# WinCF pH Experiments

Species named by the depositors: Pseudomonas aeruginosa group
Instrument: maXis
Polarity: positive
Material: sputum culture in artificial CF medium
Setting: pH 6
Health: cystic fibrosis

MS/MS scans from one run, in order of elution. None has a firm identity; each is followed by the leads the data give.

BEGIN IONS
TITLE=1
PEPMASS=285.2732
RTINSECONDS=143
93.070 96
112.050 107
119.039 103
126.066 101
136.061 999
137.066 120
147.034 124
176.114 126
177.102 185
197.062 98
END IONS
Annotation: Not annotated.

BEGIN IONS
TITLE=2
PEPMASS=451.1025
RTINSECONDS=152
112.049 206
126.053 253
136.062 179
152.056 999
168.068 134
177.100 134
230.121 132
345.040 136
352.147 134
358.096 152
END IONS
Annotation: By mass alone: 112.049 C4H6N3O+.

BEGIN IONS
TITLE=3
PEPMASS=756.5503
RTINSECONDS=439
84.956 94
144.063 94
184.073 999 C5H15NO4P+
184.117 116
185.084 95
198.861 101
322.260 101 C16H36NO5+
364.883 109
390.311 98 C21H45NO3P+
617.504 100 C39H70O3P+
END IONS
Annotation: A weak lead: PC 34:3, C42H78NO8P, [M+H]+. (p = 0.64)

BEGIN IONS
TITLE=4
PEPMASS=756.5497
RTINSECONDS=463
124.086 110
146.985 106 C4H4O4P+
147.102 65 C7H15O3+
184.072 999 C9H12O4+•
184.109 64 C6H19NO3P+
339.289 93 C21H39O3+
350.144 69
658.394 61
675.513 93 C41H72O5P+ (CH7NO3 lost)
756.545 137 precursor
END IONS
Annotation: Ion formula probably C42H79NO8P+. (p = 0.74)

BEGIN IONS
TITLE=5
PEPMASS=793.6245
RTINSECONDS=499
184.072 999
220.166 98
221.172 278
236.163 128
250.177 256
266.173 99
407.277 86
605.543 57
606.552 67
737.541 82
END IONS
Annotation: Ion formula probably C46H86N2O6P+.

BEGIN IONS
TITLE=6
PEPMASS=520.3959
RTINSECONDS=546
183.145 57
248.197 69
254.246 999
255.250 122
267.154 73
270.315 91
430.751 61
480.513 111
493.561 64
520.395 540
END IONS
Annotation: Formula candidates: C26H54N3O7+, score 0.09.

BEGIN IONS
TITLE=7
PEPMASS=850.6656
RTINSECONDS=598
133.083 93
184.074 999 C12H10NO+
185.071 91
204.171 94
322.306 115
415.213 97
418.183 97
790.579 127
791.583 130
848.649 125
END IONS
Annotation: Ion formula probably C50H93NO7P+. (p = 0.57)

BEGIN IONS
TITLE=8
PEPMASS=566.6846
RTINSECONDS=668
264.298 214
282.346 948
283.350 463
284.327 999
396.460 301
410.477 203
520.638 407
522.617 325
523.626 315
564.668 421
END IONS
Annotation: Unknown.

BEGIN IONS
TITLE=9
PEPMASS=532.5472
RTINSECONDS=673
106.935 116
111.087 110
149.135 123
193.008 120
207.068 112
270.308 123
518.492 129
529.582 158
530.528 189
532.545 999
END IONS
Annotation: Ion formula probably C36H70NO+. A better scan would help confirm this.

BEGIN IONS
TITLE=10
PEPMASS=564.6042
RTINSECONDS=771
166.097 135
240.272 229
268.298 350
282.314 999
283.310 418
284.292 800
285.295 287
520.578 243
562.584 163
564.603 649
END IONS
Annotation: No annotation.

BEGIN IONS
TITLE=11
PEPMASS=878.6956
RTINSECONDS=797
104.106 144 C5H14NO+
105.119 135
184.072 999 C9H12O4+•
184.099 122
185.070 120
463.197 129
494.776 113
601.341 117
603.609 120 C41H79O2+
618.519 113 C35H73NO5P+
END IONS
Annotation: Ion formula probably C50H98NNaO7P+. Another ion of the same compound would help confirm this. (p = 0.72)
